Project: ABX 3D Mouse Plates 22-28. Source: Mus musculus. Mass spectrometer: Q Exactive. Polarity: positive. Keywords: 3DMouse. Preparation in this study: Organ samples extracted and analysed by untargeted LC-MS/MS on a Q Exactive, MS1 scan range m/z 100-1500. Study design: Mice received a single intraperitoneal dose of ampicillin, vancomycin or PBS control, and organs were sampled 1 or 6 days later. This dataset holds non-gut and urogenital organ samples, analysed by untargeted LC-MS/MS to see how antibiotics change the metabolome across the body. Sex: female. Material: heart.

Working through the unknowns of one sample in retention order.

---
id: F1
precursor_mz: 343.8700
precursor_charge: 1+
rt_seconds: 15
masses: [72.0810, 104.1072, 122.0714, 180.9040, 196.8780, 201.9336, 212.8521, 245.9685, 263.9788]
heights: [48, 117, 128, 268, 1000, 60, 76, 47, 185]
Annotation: Reads as inorganic or metal-containing ion.

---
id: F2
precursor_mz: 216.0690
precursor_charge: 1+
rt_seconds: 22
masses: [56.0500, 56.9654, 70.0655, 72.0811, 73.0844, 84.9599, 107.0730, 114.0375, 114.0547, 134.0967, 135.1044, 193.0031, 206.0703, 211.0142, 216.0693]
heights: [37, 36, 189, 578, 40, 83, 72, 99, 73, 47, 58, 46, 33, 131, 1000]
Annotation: Ion C9H14NO3S+, likely [M+H]+ of C9H13NO3S; structure open. A better scan would help confirm this.
Assigned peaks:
m/z 216.0693 precursor
m/z 134.0967 C9H12N+ loss of H2O3S
m/z 114.0547 C5H8NO2+
m/z 114.0375 C5H8NS+
m/z 107.0730 C7H9N+•
m/z 72.0811 C4H10N+
m/z 70.0655 C4H8N+
m/z 56.0500 C3H6N+

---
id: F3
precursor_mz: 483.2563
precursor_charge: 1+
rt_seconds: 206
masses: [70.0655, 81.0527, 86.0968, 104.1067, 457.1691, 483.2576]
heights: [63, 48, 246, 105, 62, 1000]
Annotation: Fragments with one fitting formula: 104.1067 C5H14NO+, 86.0968 C5H12N+, 70.0655 C4H8N+. Formula: undetermined. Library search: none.

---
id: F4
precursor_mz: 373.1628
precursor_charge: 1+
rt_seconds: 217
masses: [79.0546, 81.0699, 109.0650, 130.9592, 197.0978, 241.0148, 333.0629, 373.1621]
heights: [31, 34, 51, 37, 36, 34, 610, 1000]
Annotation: Fragments with one fitting formula: 109.0650 C7H9O+, 81.0699 C6H9+, 79.0546 C6H7+. Formula: undetermined. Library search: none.

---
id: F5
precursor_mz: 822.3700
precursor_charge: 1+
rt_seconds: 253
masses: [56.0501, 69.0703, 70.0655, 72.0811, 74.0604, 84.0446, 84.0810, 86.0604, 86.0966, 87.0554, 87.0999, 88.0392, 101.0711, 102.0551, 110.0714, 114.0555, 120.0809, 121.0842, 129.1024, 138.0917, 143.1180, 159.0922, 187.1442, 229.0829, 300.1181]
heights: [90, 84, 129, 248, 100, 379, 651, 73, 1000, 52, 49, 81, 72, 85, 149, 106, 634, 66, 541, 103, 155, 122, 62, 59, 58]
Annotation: Fragments with one fitting formula: 159.0922 C10H11N2+, 143.1180 C7H15N2O+, 138.0917 C8H12NO+, 129.1024 C6H13N2O+, 120.0809 C8H10N+, 114.0555 C5H8NO2+, 110.0714 C5H8N3+, 102.0551 C4H8NO2+, 101.0711 C4H9N2O+, 88.0392 C3H6NO2+, 87.0554 C3H7N2O+, 86.0966 C5H12N+, 86.0604 C4H8NO+, 84.0810 C5H10N+, 84.0446 C4H6NO+, 74.0604 C3H8NO+, 72.0811 C4H10N+, 70.0655 C4H8N+, 69.0703 C5H9+, 56.0501 C3H6N+. Formula: undetermined. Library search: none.

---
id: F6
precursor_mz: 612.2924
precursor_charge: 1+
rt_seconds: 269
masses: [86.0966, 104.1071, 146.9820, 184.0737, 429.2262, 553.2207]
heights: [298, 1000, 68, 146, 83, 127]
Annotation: Ion formula probably C28H48NNaO10P+.
Assigned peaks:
m/z 146.9820 C2H5NaO4P+
m/z 104.1071 C5H14NO+
m/z 86.0966 C5H12N+

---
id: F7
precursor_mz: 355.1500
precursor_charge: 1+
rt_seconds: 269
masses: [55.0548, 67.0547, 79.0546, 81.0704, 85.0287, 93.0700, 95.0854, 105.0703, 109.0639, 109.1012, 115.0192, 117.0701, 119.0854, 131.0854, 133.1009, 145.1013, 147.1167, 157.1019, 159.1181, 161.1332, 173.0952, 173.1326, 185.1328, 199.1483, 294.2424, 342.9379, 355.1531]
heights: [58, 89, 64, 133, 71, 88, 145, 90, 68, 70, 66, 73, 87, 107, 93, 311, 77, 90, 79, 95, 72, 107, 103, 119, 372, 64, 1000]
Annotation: Fragments with one fitting formula: 173.1326 C13H17+, 161.1332 C12H17+, 157.1019 C12H13+, 147.1167 C11H15+, 145.1013 C11H13+, 133.1009 C10H13+, 131.0854 C10H11+, 119.0854 C9H11+, 117.0701 C9H9+, 109.1012 C8H13+, 105.0703 C8H9+, 95.0854 C7H11+, 93.0700 C7H9+, 85.0287 C4H5O2+, 81.0704 C6H9+, 79.0546 C6H7+, 67.0547 C5H7+, 55.0548 C4H7+. Formula: undetermined. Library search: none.

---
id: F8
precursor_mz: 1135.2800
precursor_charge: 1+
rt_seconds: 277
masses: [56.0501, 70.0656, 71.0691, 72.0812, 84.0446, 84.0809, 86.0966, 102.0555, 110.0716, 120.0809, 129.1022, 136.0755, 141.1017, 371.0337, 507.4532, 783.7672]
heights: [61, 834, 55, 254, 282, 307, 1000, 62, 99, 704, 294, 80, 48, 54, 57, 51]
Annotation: Fragments with one fitting formula: 136.0755 C8H10NO+, 129.1022 C6H13N2O+, 120.0809 C8H10N+, 110.0716 C5H8N3+, 102.0555 C4H8NO2+, 86.0966 C5H12N+, 84.0809 C5H10N+, 84.0446 C4H6NO+, 72.0812 C4H10N+, 70.0656 C4H8N+, 56.0501 C3H6N+. Formula: undetermined. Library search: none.

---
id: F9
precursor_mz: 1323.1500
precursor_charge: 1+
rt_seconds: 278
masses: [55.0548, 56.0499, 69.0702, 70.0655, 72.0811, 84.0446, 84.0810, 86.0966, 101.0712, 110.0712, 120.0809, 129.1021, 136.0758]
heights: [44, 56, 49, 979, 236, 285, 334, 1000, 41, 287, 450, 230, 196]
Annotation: Fragments with one fitting formula: 136.0758 C8H10NO+, 129.1021 C6H13N2O+, 120.0809 C8H10N+, 110.0712 C5H8N3+, 86.0966 C5H12N+, 84.0810 C5H10N+, 84.0446 C4H6NO+, 72.0811 C4H10N+, 70.0655 C4H8N+, 56.0499 C3H6N+. Formula: undetermined. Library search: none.

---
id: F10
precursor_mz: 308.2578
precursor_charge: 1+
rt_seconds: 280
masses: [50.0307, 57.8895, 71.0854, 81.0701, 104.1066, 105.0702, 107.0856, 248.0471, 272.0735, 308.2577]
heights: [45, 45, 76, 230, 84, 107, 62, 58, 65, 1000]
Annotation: The ion is C19H34NO2+.
Assigned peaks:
m/z 308.2577 precursor
m/z 107.0856 C8H11+
m/z 105.0702 C8H9+
m/z 104.1066 C5H14NO+
m/z 81.0701 C6H9+
m/z 71.0854 C5H11+
Structure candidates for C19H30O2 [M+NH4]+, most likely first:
Dihydrotestosterone, CC12CCC3C(CCC4CC(=O)CCC43C)C1CCC2O (0.30)
not listed (0.70)

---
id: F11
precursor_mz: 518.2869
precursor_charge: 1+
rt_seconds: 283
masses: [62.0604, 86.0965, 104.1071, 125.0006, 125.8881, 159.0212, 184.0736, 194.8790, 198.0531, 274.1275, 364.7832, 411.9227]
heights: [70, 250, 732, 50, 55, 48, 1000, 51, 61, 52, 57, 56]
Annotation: Fragments with one fitting formula: 104.1071 C5H14NO+, 86.0965 C5H12N+, 62.0604 C2H8NO+. Formula: undetermined. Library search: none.

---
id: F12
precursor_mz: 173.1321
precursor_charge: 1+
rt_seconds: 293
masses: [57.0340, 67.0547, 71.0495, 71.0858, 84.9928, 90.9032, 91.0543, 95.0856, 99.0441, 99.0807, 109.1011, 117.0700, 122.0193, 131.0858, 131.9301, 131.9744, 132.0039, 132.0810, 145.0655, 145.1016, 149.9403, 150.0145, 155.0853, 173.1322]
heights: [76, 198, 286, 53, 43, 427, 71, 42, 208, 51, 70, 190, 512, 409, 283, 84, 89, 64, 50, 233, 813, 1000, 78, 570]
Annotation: Ion formula probably C13H17+. Much of the strong signal is not assigned to this ion.

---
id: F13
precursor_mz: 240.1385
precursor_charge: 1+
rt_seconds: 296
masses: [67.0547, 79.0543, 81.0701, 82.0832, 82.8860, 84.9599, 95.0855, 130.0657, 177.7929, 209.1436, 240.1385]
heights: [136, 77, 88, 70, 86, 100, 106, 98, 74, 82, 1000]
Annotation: Ion formula probably C16H18NO+.
Assigned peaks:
m/z 240.1385 precursor
m/z 130.0657 C9H8N+
m/z 95.0855 C7H11+
m/z 81.0701 C6H9+
m/z 79.0543 C6H7+
m/z 67.0547 C5H7+
Structure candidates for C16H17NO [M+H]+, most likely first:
4-(indol-1-ylmethyl)-3-methylcyclohex-2-en-1-one, CC1=CC(=O)CCC1Cn1ccc2ccccc21 (0.11)
not listed (0.89)

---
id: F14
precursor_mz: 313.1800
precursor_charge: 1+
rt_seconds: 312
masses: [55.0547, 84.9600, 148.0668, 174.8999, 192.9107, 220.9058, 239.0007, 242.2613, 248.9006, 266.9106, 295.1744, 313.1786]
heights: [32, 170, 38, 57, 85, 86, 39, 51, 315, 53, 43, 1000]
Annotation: Ion formula probably C20H25O3+. Possibly formed in the source.

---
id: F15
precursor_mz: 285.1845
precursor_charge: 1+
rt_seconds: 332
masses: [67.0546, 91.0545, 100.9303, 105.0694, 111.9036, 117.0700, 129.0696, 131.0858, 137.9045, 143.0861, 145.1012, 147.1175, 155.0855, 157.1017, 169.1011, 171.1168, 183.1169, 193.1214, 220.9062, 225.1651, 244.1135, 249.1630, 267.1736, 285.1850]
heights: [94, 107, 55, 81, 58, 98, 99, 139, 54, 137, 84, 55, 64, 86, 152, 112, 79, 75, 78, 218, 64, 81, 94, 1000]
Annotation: The ion is C19H25O2+.
Assigned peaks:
m/z 285.1850 precursor
m/z 267.1736 C19H23O+ loss of H2O
m/z 249.1630 C19H21+ loss of 2 H2O
m/z 193.1214 C12H17O2+ loss of C7H8
m/z 183.1169 C14H15+
m/z 171.1168 C13H15+
m/z 169.1011 C13H13+
m/z 157.1017 C12H13+
m/z 155.0855 C12H11+
m/z 147.1175 C11H15+
m/z 145.1012 C11H13+
m/z 143.0861 C11H11+
m/z 131.0858 C10H11+
m/z 129.0696 C10H9+
m/z 117.0700 C9H9+
m/z 105.0694 C8H9+
m/z 91.0545 C7H7+
m/z 67.0546 C5H7+

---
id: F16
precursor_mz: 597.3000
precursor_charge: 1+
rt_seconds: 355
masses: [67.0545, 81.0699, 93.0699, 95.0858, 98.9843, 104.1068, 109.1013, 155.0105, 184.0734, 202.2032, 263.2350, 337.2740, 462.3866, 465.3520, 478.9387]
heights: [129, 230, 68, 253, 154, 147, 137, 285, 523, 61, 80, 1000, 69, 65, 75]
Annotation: Fragments with one fitting formula: 109.1013 C8H13+, 104.1068 C5H14NO+, 95.0858 C7H11+, 93.0699 C7H9+, 81.0699 C6H9+, 67.0545 C5H7+. Formula: undetermined. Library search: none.
